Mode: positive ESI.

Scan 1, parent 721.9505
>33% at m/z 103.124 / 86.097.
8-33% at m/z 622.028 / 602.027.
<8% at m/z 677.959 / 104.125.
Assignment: By mass alone: 103.124 C5H15N2+, 86.097 C5H12N+. Commonly read as 86.097 (leucine or isoleucine immonium), though other structures fit. Elutes at 11 s.

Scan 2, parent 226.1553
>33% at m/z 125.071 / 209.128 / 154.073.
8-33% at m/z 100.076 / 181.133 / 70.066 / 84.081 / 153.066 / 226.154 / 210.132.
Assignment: Likely formula C11H19N3O2 ([M+H]+, ion C11H20N3O2+). Elutes at 15 s.
Peaks: 226.154 precursor; 209.128 C11H17N2O2+; 181.133 C10H17N2O+; 154.073 C7H10N2O2+•; 153.066 C7H9N2O2+; 125.071 C6H9N2O+; 100.076 C5H10NO+; 84.081 C5H10N+; 70.066 C4H8N+
Structure candidates for C11H19N3O2 [M+H]+, most likely first: NCCCCC1NC(=O)C2CCCN2C1=O, p=0.30; not listed, p=0.70

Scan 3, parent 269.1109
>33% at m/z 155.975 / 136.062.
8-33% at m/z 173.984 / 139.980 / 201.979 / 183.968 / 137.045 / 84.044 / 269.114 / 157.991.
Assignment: By mass alone: 136.062 C5H6N5+, 84.044 C4H6NO+. Commonly read as 136.062 (protonated adenine), 84.044 (glutamate or glutamine fragment), though other structures fit. Elutes at 20 s.

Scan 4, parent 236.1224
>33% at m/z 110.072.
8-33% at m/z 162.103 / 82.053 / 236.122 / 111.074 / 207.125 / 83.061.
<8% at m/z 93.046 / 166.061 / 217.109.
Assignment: [M+H]+ of C11H14N4O2, probably Cyclo(his-pro), O=C1C(Cc2cnc[nH]2)N=C(O)C2CCCN12. Class: Carboxylic acids and derivatives. What was isolated is the M+1 isotope of that ion. Elutes at 22 s.

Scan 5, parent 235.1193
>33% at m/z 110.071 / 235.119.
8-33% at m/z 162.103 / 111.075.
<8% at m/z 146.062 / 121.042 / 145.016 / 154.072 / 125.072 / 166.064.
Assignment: [M+H]+ of C11H14N4O2, probably Cyclo(his-pro), O=C1C(Cc2cnc[nH]2)N=C(O)C2CCCN12. Class: Carboxylic acids and derivatives. Elutes at 23 s.
Peaks: 235.119 precursor; 162.103 C9H12N3+; 125.072 C6H9N2O+; 110.071 C5H8N3+ histidine immonium
Structure candidates for C11H14N4O2 [M+H]+, most likely first: Cyclo(his-pro), O=C1C(Cc2cnc[nH]2)N=C(O)C2CCCN12, p=0.85; not listed, p=0.15

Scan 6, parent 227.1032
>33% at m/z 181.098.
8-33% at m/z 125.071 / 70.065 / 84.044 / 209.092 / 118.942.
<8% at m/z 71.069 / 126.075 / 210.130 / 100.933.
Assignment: [M+H]+ of C10H14N2O4; a weak lead is Cyclo(Pro-Glu), O=C(O)CCC1NC(=O)C2CCCN2C1=O or something close to it. Elutes at 39 s.
Peaks: 209.092 C10H13N2O3+; 181.098 C9H13N2O2+; 125.071 C6H9N2O+; 84.044 C4H6NO+; 70.065 C4H8N+
Structure candidates for C10H14N2O4 [M+H]+, most likely first: Cyclo(Pro-Glu), O=C(O)CCC1NC(=O)C2CCCN2C1=O, p=0.52; CC(C(=O)O)N1CC(=O)N2CCCC2C1=O, p=0.04; not listed, p=0.44

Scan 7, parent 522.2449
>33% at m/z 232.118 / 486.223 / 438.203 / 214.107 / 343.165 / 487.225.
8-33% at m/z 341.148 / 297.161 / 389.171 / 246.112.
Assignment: Neutral losses: 2 H2O to 486.223. Elutes at 144 s.

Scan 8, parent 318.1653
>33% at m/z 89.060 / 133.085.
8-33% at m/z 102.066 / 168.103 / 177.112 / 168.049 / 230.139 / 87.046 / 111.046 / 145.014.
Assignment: By mass alone: 89.060 C4H9O2+. Commonly read as 89.060 (polyethylene glycol unit), though other structures fit. Elutes at 157 s.

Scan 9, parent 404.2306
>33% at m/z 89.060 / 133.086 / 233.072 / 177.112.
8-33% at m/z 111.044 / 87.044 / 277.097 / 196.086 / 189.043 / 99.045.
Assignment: By mass alone: 133.086 C6H13O3+, 111.044 C6H7O2+, 89.060 C4H9O2+, 87.044 C4H7O2+. Commonly read as 133.086 (polyethylene glycol unit), 89.060 (polyethylene glycol unit), though other structures fit. Elutes at 162 s.

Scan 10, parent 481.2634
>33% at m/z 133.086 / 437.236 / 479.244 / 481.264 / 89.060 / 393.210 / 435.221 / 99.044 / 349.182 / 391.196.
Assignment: Ion formula probably C20H42NaO11+. Elutes at 165 s.
Peaks: 481.264 precursor; 437.236 C18H38NaO10+; 435.221 C18H36NaO10+; 393.210 C16H34NaO9+; 133.086 C6H13O3+; 99.044 C5H7O2+; 89.060 C4H9O2+
Structure candidates for C20H42O11 [M+Na]+, most likely first: decaethylene glycol, OCCOCCOCCOCCOCCOCCOCCOCCOCCOCCO, p=0.36; not listed, p=0.64

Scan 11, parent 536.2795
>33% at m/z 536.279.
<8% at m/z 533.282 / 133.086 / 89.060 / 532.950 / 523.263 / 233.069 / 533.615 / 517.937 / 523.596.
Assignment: By mass alone: 133.086 C6H13O3+, 89.060 C4H9O2+. Commonly read as 133.086 (polyethylene glycol unit), 89.060 (polyethylene glycol unit), though other structures fit. Elutes at 167 s.

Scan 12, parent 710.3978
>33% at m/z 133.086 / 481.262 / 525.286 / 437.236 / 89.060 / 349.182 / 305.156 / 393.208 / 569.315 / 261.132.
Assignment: By mass alone: 133.086 C6H13O3+, 89.060 C4H9O2+. Commonly read as 133.086 (polyethylene glycol unit), 89.060 (polyethylene glycol unit), though other structures fit. Elutes at 168 s.

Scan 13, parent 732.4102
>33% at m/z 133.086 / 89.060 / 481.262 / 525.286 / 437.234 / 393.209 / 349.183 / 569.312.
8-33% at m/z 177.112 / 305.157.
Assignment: By mass alone: 133.086 C6H13O3+, 89.060 C4H9O2+. Commonly read as 133.086 (polyethylene glycol unit), 89.060 (polyethylene glycol unit), though other structures fit. Elutes at 169 s.

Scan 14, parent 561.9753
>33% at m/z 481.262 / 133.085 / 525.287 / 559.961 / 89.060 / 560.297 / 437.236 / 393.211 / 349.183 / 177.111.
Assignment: By mass alone: 89.060 C4H9O2+. Commonly read as 89.060 (polyethylene glycol unit), though other structures fit. Elutes at 171 s.

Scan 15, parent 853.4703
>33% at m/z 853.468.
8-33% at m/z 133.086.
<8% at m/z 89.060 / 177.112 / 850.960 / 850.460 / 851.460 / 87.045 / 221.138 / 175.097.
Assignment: By mass alone: 133.086 C6H13O3+, 89.060 C4H9O2+. Commonly read as 133.086 (polyethylene glycol unit), 89.060 (polyethylene glycol unit), though other structures fit. Elutes at 171 s.
